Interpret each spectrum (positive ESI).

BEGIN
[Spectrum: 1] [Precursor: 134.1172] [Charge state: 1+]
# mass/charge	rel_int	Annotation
44.0499	85	C2H6N+ (loss of C4H10O2)
62.9290	61
64.9275	258
86.0967	999	C5H12N+ (loss of CH4O2)
90.0900	47
93.0445	28
105.9525	70
107.0587	87
134.1162	43	precursor
END
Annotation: Ion formula probably C6H16NO2+. This spectrum alone may not be enough to confirm it. (p = 0.80). Eluted at 2113 s.

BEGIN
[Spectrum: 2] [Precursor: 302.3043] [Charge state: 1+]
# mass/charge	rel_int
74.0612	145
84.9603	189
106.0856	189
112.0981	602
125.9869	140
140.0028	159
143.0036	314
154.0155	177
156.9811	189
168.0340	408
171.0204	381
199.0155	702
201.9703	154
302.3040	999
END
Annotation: Ion formula probably C18H40NO2+. Much of the strong signal is not assigned to this ion. Eluted at 2134 s.

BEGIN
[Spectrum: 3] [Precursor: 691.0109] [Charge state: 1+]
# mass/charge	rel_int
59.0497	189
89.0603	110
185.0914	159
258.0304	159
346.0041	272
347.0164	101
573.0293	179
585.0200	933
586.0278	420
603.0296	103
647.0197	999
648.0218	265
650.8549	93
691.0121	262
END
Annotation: Mass differences fit CO2 to 647.0197. Fragments with one fitting formula: 89.0603 C4H9O2+, 59.0497 C3H7O+. Eluted at 2143 s.

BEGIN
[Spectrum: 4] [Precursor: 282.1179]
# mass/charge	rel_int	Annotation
45.0342	578	C2H5O+
89.0576	294
97.0281	368	C5H5O2+
98.0595	454	C5H8NO+
102.0554	392	C4H8NO2+
110.0585	672
119.0860	266	C9H11+
127.0375	219
140.0718	403
144.0646	585	C6H10NO3+
154.0499	282	C7H8NO3+
156.0644	734	C7H10NO3+
228.0836	300
246.0955	999	C10H16NO6+ (loss of 2 H2O)
END
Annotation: Ion formula probably C10H20NO8+. (p = 0.63). Eluted at 2162 s.
Candidates for C10H19NO8 [M+H]+, with the chance of each: N-(3,4,5,6,7,8-hexahydroxy-1-oxooctan-2-yl)acetamide, CC(=O)NC(C=O)C(O)C(O)C(O)C(O)C(O)CO (31%); something else (69%)

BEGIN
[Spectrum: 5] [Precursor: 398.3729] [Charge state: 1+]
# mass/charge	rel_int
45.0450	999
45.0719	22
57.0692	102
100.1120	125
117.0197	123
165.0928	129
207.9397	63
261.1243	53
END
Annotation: Fragments with one fitting formula: 100.1120 C6H14N+, 57.0692 C4H9+. Candidate ion formulas, none certain: C23H48N3O2+ (score 0.43, explains 64%). Eluted at 2163 s.

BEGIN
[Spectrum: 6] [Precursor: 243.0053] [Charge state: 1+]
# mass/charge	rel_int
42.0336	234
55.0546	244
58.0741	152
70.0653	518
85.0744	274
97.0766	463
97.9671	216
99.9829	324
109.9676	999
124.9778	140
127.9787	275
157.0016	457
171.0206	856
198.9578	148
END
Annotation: Fragments with one fitting formula: 42.0336 C2H4N+. Eluted at 2166 s.

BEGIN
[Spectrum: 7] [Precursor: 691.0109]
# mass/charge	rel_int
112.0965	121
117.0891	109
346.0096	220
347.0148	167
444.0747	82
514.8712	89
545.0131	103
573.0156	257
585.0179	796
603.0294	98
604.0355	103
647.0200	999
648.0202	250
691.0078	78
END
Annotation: Mass differences fit CO2 to 647.0200. Eluted at 2177 s.

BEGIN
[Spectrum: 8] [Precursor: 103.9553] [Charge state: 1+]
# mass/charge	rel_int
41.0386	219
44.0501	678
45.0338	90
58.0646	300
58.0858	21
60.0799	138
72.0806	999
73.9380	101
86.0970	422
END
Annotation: No confident match or formula. Eluted at 2181 s.

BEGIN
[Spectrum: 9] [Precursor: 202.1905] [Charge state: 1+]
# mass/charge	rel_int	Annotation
57.0699	93	C4H9+
58.0651	121	C3H8N+
72.0430	40
72.0803	999	C4H10N+
84.0803	145	C5H10N+
100.1113	278	C6H14N+
101.9387	99
102.0914	184	C5H12NO+
114.0920	318	C6H12NO+ (loss of C4H12N2)
114.9708	46
126.1244	40
129.0924	178
142.1563	65
185.1662	203
END
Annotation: [M+H]+ of C10H23N3O, probably N-[4-(4-aminobutylamino)butyl]acetamide, CC(=O)NCCCCNCCCCN. Likely class: Carboximidic acids and derivatives. (p = 0.80). Eluted at 2191 s.
Candidates for C10H23N3O [M+H]+, with the chance of each: N-[4-(4-aminobutylamino)butyl]acetamide, CC(=O)NCCCCNCCCCN (80%); something else (20%)

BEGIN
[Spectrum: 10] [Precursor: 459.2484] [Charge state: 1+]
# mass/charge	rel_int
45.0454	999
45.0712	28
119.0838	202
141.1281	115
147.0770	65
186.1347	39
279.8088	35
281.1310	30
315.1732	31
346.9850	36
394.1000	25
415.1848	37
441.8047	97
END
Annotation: Fragments with one fitting formula: 141.1281 C9H17O+. Candidate ion formulas, none certain: C25H35N2O6+ (score 0.16, explains 57%). Eluted at 2193 s.

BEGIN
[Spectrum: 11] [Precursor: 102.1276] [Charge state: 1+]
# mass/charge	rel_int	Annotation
42.0345	330
43.0554	446
44.0496	250	C2H6N+ (loss of C4H10)
46.0276	157
46.0360	47
46.0655	999	C2H8N+ (loss of C4H8)
56.0490	290
56.0746	22
58.0647	697	C3H8N+ (loss of C3H8)
60.0803	641	C3H10N+ (loss of C3H6)
74.0970	895	C4H12N+ (loss of C2H4)
102.1266	163	precursor
END
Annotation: The ion is C6H16N+. Likely class: Organonitrogen compounds. This scan alone may not settle the call. (p = 0.97). Eluted at 2221 s.

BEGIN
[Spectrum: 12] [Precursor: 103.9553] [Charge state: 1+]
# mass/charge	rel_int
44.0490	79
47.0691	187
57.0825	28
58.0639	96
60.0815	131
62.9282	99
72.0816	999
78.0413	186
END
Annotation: No confident match or formula. Eluted at 2225 s.

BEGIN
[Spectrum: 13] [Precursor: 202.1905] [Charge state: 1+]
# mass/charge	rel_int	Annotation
43.0548	121	C3H7+
62.0601	74	C2H8NO+
70.0291	54	C3H4NO+
72.0447	84	C3H6NO+
72.0808	999	C4H10N+
88.0740	32
97.9674	114
100.9510	39
102.0924	67
114.0896	96
142.1597	22
185.1644	30
END
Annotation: Ion formula probably C10H24N3O+. This scan alone may not settle the call. (p = 0.72). Eluted at 2227 s.
Candidates for C10H23N3O [M+H]+, with the chance of each: CCC(=O)NCCCCNCCCN (in silico) (8%); N-[4-(4-aminobutylamino)butyl]acetamide, CC(=O)NCCCCNCCCCN (5%); something else (87%)

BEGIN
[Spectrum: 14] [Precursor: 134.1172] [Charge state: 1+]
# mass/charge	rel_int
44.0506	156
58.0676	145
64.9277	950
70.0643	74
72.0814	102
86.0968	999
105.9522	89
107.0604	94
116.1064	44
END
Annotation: Ion formula probably C6H16NO2+. This spectrum alone may not be enough to confirm it. Eluted at 2232 s.

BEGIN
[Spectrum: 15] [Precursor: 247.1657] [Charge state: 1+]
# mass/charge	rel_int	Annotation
42.0332	113	C2H4N+
86.0599	148
88.0737	127
100.0760	52
124.0865	999	C6H10N3+
124.1286	26
128.8742	51
132.0452	102
132.0632	60
137.0444	57
148.0851	64
165.1132	60	C8H13N4+ (loss of C4H6N2)
165.1402	30
172.8579	49
END
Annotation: Ion formula probably C12H19N6+. This ion alone may not settle the call. (p = 0.89). Eluted at 2245 s.

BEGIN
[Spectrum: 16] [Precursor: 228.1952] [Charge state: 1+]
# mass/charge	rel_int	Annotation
55.0542	999	C4H7+
69.0706	250	C5H9+
70.0660	567	C4H8N+
79.0544	350	C6H7+
81.0700	868	C6H9+
83.0845	314	C6H11+
95.0880	365
108.9814	451
109.0767	508
113.9764	193
126.0068	284
128.0708	186	C6H10NO2+
192.1746	261	C13H22N+ (loss of 2 H2O)
210.1825	208
END
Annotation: Likely formula C13H25NO2 ([M+H]+, ion C13H26NO2+). (p = 0.70). Eluted at 2256 s.
Candidates for C13H22O2 [M+NH4]+, with the chance of each: Neryl propionate, CCC(=O)OCC=C(C)CCC=C(C)C (16%); [(2Z)-3,7-dimethylocta-2,7-dienyl] propanoate, C=C(C)CCCC(C)=CCOC(=O)CC (4%); something else (80%)

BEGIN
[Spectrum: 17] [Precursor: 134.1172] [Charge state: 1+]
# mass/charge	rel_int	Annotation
43.0546	161	C3H7+ (loss of C3H9NO2)
58.0636	53
60.9305	25
62.9300	72
64.9274	899
74.0610	205	C3H8NO+ (loss of C3H8O)
81.0694	116	C6H9+ (loss of 2 H2O + NH3)
86.0965	999	C5H12N+ (loss of CH4O2)
90.0918	93	C4H12NO+ (loss of C2H4O)
105.9545	71
107.0595	117
134.1176	236	precursor
END
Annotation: Likely formula C6H15NO2 ([M+H]+, ion C6H16NO2+). (p = 0.87). Eluted at 2267 s.

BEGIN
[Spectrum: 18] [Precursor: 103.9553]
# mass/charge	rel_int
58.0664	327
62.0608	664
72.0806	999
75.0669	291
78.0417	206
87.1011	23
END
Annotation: Unknown. Eluted at 2269 s.

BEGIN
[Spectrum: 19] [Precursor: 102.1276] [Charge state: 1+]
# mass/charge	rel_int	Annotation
41.0391	702	C3H5+ (loss of C3H11N)
42.0345	147
43.0542	400	C3H7+ (loss of C3H9N)
46.0647	117	C2H8N+ (loss of C4H8)
56.0500	999
57.0324	37
58.0651	265	C3H8N+ (loss of C3H8)
60.0817	248	C3H10N+ (loss of C3H6)
66.0331	91
71.9284	33
72.0809	83	C4H10N+ (loss of C2H6)
72.9373	55
74.0957	173	C4H12N+ (loss of C2H4)
84.0440	443
END
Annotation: Likely formula C6H15N ([M+H]+, ion C6H16N+). Likely class: Organonitrogen compounds. (p = 0.95). Eluted at 2293 s.
Candidates for C6H15N [M+H]+, with the chance of each: Triethylamine, CCN(CC)CC (28%); Dipropylamine, CCCNCCC (4%); hexylamine, CCCCCCN (4%); something else (64%)

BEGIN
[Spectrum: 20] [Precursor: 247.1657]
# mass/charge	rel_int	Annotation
42.0340	427	C2H4N+
45.0342	54
57.0692	118	C4H9+
66.0346	38
71.0479	21
79.9865	113
84.0621	175
84.0806	193	C5H10N+
88.0751	232
99.0923	193	C5H11N2+
107.0860	84	C8H11+
124.0867	999	C6H10N3+
156.8612	87
229.0672	32
END
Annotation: Ion formula probably C12H19N6+. This ion alone may not settle the call. (p = 0.77). Eluted at 2300 s.

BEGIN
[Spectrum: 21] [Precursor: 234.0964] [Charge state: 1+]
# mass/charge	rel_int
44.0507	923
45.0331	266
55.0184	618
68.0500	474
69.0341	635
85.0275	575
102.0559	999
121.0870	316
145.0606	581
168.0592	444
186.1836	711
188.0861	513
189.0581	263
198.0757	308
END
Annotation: Ion formula probably C9H16NO6+. This scan alone may not settle the call. Eluted at 2301 s.

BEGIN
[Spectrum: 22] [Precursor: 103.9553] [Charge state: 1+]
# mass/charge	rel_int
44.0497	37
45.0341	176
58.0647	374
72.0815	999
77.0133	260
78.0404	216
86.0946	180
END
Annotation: Unassigned. Eluted at 2302 s.

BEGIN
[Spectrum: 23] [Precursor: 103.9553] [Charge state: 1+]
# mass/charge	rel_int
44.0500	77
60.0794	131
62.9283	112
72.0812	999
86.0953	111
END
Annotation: No annotation. Eluted at 2353 s.

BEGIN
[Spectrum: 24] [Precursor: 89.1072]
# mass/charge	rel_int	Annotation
42.0434	100
45.0338	287
55.0560	62
55.9349	116
71.9064	23
71.9282	92
72.0807	999	C4H10N+ (loss of NH3)
72.9380	31
END
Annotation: [M+H]+ of C4H12N2; best candidate, uncertain: Putrescine, NCCCCN. Likely class: Organonitrogen compounds. (p = 0.52). Eluted at 2364 s.
Candidates for C4H12N2 [M+H]+, with the chance of each: Putrescine, NCCCCN (52%); something else (48%)

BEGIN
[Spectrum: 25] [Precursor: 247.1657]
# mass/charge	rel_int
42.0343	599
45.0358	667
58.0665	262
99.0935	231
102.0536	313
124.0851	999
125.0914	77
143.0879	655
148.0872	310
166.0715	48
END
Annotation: Ion formula probably C12H19N6+. This ion alone may not settle the call. Much of the strong signal is not assigned to this ion. Eluted at 2368 s.

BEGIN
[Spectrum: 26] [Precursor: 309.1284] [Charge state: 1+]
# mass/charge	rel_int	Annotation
81.0335	312	C5H5O+
97.0265	673
101.0709	201	C4H9N2O+
111.0446	197	C6H7O2+
130.0493	965	C5H8NO3+
168.0654	217	C8H10NO3+
208.0567	351
212.0927	208	C10H14NO4+ (loss of CH7NO4)
213.8916	214
225.0871	408	C10H13N2O4+ (loss of CH8O4)
237.0889	258
238.0669	190
245.1131	233	C10H17N2O5+ (loss of CH2O2 + H2O)
273.1029	999
END
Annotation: Ion formula probably C11H21N2O8+. This scan alone may not settle the call. (p = 0.84). Eluted at 2376 s.

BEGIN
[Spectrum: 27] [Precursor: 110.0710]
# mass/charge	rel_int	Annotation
44.0499	171	C2H6N+ (loss of C3H2N2)
54.0340	91	C3H4N+ (loss of C2H4N2)
56.0501	999	C3H6N+ (loss of C2H2N2)
59.0730	58
65.0379	186
66.0334	265	C4H4N+ (loss of CH4N2)
67.0406	147
69.0442	141	C3H5N2+ (loss of C2H3N)
80.0489	132
81.0420	214
82.0518	207
83.0603	726	C4H7N2+ (loss of HCN)
93.0430	397
110.0709	905	precursor
END
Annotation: Likely formula C5H7N3 ([M+H]+, ion C5H8N3+). (p = 0.83). Eluted at 2381 s.
Candidates for C5H7N3 [M+H]+, with the chance of each: 2-(1H-imidazol-5-yl)ethenamine, NC=Cc1cnc[nH]1 (6%); 3,4-diaminopyridine, N=c1cc[nH]cc1N (4%); something else (90%)

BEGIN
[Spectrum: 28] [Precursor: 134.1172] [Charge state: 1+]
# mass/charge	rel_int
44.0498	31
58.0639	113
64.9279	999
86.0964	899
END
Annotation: Ion formula probably C6H16NO2+. This spectrum alone may not be enough to confirm it. Eluted at 2386 s.

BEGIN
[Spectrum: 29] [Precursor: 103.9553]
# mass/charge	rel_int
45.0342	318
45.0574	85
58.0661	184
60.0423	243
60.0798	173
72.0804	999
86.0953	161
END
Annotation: Not annotated. Eluted at 2397 s.

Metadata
Source: Homo sapiens
Mass spectrometer: 6545 Q-TOF LC/MS
Study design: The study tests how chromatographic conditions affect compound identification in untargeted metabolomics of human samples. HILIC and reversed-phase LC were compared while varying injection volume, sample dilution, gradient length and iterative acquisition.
Dose: 2 uL injection
Study: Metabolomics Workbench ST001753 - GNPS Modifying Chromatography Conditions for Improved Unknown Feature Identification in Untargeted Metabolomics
Keywords: GNPS
Accession: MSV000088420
